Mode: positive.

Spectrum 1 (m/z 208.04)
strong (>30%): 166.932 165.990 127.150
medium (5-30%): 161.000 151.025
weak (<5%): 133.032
Likely inorganic or metal-containing ion. A better scan would help confirm this. Confidence 0.78. Elutes at 21.9 min.

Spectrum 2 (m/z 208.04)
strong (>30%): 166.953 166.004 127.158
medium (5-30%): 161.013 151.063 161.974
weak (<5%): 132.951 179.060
Likely inorganic or metal-containing ion. A better scan would help confirm this. Confidence 0.78. Elutes at 21.9 min.

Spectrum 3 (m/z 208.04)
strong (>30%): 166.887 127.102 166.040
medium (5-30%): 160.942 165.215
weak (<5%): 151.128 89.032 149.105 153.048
Likely inorganic or metal-containing ion. A better scan would help confirm this. Confidence 0.75. Elutes at 22.0 min.

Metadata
Organism or sample type: Thalassiosira pseudonana
Acquired on: Thermo Scientific LTQ FT Ultra
Preparation in this study: Extracts reconstituted in 90:10 water:acetonitrile; reverse-phase Synergi Fusion-RP column; LTQ FT Ultra, ESI positive, m/z 100-1000.
Method: reverse phase LC, LTQ FT Ultra, ESI positive
Extract: 90:10 water:acetonitrile
Project: MetaboLights MTBLS144 - GNPS Dissolved organic matter produced by Thalassiosira pseudonana
